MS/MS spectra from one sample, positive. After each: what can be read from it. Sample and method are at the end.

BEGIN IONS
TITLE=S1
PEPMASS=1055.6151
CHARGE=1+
107.0492 46 C7H7O+
109.1012 24 C8H13+
135.1170 78 C10H15+
147.1169 44 C11H15+
173.1326 31 C13H17+
175.1481 25 C13H19+
185.1326 27 C14H17+
281.2265 65 C21H29+
295.2420 61 C22H31+
297.2578 25 C22H33+
323.2370 51 C23H31O+
422.2691 33 C27H36NO3+
528.3105 36
931.5615 93 C61H75N2O6+ (C7H8O2 lost)
932.5610 42 C65H74NO4+ (C3H9NO4 lost)
1020.5809 27 C68H78NO7+ (H2O + NH3 lost)
1037.6040 100 C68H81N2O7+ (H2O lost)
1038.5994 70
END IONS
Tentative composition C68H83N2O8+. Another ion of the same compound would help confirm this. Confidence 0.70. Elutes at 10.1 min.

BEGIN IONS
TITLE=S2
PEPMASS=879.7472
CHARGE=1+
67.0544 30 C5H7+
69.0700 23 C5H9+
81.0700 41 C6H9+
83.0856 20 C6H11+
93.0700 19 C7H9+
95.0856 43 C7H11+
97.1012 15 C7H13+
107.0855 15 C8H11+
109.1014 23 C8H13+
119.0857 12 C9H11+
121.1013 16 C9H13+
123.1169 11 C9H15+
135.1170 16 C10H15+
149.1324 12 C11H17+
339.2891 11 C21H39O3+
597.4874 35 C39H65O4+
598.4918 11
879.7420 100 C57H99O6+ (precursor)
END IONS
Tentative composition C57H99O6+. This scan alone may not settle the call. Confidence 0.57. Elutes at 10.9 min.

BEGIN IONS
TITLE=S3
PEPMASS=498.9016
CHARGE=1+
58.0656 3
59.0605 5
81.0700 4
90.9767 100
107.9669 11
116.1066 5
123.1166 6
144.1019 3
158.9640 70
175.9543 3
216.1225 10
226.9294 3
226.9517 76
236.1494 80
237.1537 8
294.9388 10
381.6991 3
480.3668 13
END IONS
Reads as salt cluster ion (C7H3O10F6Na6+). Confidence 0.96. Elutes at 12.1 min.

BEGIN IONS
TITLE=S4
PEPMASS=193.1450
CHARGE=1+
83.0492 34
83.0603 30 C4H7N2+ (C6H10N2 lost)
89.0597 61
96.0809 44 C6H10N+ (C4H7N3 lost)
97.0762 31 C5H9N2+ (C5H8N2 lost)
109.0762 41 C6H9N2+ (C4H8N2 lost)
110.0713 39 C5H8N3+ (C5H9N lost)
111.0917 57 C6H11N2+ (C4H6N2 lost)
112.0871 62 C5H10N3+ (C5H7N lost)
136.0871 100 C7H10N3+ (C3H7N lost)
149.0600 32
151.0977 50 C7H11N4+ (C3H6 lost)
152.1182 51 C8H14N3+ (C2H3N lost)
153.1136 89 C7H13N4+ (C3H4 lost)
153.1274 67
177.0545 31
177.1134 74
193.1448 45 C10H17N4+ (precursor)
END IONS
Tentative composition C10H17N4+. This spectrum alone may not be enough to confirm it. Confidence 0.67. Elutes at 11.5 min.

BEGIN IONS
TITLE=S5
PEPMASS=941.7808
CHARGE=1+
67.0543 6 C5H7+
69.0700 7 C5H9+
79.0544 3 C6H7+
81.0700 8 C6H9+
83.0855 6 C6H11+
93.0701 3 C7H9+
95.0855 9 C7H11+
97.1015 3 C7H13+
109.1015 4 C8H13+
121.1015 3 C9H13+
123.1170 3 C9H15+
135.1173 3 C10H15+
339.2508 22 C18H36NaO4+
340.2551 3
658.5125 2
659.5225 27 C39H72NaO6+
660.5246 7
941.7778 100 C57H106NaO8+ (precursor)
END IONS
Tentative composition C57H106NaO8+. Elutes at 11.6 min.

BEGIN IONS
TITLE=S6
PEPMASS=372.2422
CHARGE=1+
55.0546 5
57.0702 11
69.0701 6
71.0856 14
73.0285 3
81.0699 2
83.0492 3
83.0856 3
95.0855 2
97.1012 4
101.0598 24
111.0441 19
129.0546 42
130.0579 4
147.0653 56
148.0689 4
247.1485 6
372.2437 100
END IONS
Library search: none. No formula scored well. Small ions: 147.0653 C6H11O4+, 129.0546 C6H9O3+, 111.0441 C6H7O2+, 101.0598 C5H9O2+, 97.1012 C7H13+, 83.0856 C6H11+, 83.0492 C5H7O+, 73.0285 C3H5O2+, 71.0856 C5H11+, 69.0701 C5H9+, 57.0702 C4H9+, 55.0546 C4H7+. Elutes at 9.9 min.

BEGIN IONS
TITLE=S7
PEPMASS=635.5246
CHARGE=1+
57.0702 7 C4H9+
59.0494 10 C3H7O+
67.0544 10 C5H7+
69.0700 13 C5H9+
81.0699 17 C6H9+
83.0856 11 C6H11+
93.0700 8 C7H9+
95.0856 16 C7H11+
97.1012 8 C7H13+
107.0857 8 C8H11+
109.1013 11 C8H13+
121.1012 11 C9H13+
123.1168 5 C9H15+
135.1169 7 C10H15+
261.2213 6 C18H29O+
279.2326 6 C18H31O2+
339.2894 100 C21H39O3+
340.2927 13
END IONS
Tentative composition C39H71O6+. Elutes at 9.8 min.

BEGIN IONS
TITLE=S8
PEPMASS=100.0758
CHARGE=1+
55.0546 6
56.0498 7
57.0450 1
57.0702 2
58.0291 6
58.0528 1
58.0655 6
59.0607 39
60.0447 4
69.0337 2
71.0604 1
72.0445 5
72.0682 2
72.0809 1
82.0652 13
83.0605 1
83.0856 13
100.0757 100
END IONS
The ion is C5H10NO+. Elutes at 12.0 min.

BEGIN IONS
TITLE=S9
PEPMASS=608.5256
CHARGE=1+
57.0703 32 C4H9+
69.0700 19 C5H9+
71.0856 55 C5H11+
81.0700 45 C6H9+
85.1012 30 C6H13+
91.0543 25 C7H7+
95.0856 42 C7H11+
108.0809 19
114.0551 39
155.1431 100 C10H19O+
157.0975 24
194.1178 69 C11H16NO2+
263.2372 29 C18H31O+
275.2369 25 C19H31O+
280.2635 39 C18H34NO+
453.3067 50
481.3022 59
572.5043 42 C37H66NO3+ (2 H2O lost)
END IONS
Tentative composition C37H70NO5+. Confidence 0.59. Elutes at 9.8 min.

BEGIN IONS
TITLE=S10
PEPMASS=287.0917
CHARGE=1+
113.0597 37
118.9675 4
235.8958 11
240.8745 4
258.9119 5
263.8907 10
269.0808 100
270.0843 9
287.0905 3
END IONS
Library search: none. Candidate ion formulas, none certain: C16H15O5+, score 0.89. If right, neutral C16H14O5, [M+H]+. If C16H15O5+: assigned ions: 269.0808 C16H13O4+, 113.0597 C6H9O2+. Neutral losses: H2O to 269.0808. Elutes at 12.1 min.

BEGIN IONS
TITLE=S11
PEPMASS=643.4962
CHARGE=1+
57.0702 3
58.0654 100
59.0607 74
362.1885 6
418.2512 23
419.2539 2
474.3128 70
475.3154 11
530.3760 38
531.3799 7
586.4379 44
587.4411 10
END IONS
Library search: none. Candidate ion formulas, none certain: C39H68N2O3P+, score 0.09. Small ions: 59.0607 C2H7N2+, 58.0654 C3H8N+. Elutes at 10.6 min.

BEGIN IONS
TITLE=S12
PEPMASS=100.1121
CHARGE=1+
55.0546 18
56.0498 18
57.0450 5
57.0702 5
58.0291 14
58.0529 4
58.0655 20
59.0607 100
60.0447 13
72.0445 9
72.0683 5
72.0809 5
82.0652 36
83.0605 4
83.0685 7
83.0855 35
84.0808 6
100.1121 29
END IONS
Likely formula C6H13N ([M+H]+, ion C6H14N+). Elutes at 11.6 min.

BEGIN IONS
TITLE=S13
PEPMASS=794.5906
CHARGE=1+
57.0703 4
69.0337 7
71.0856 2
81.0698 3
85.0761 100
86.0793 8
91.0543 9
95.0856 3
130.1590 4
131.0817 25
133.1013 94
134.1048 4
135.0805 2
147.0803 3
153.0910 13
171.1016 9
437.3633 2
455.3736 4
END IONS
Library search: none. No formula scored well. Small ions: 171.1016 C9H15O3+, 153.0910 C9H13O2+, 133.1013 C10H13+, 131.0817 C5H11N2O2+, 91.0543 C7H7+, 85.0761 C4H9N2+, 69.0337 C4H5O+. Elutes at 11.4 min.

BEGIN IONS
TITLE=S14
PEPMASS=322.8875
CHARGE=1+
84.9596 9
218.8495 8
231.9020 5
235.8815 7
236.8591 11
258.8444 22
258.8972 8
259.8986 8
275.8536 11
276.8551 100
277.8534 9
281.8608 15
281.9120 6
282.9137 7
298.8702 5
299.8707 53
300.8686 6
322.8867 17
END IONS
Likely inorganic or metal-containing ion. Confidence 0.80. Elutes at 12.2 min.

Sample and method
Organism or sample type: Alternaria
Acquired on: Q Exactive
Sample metadata: extract: ethyl acetate; method: C18 reverse phase, positive ESI, Q Exactive; material: fungal culture extract; time: 3 weeks
Project: Chemical and Genetic Fungal Diversity
Keywords: LCMS, ALTERNARIA
MassIVE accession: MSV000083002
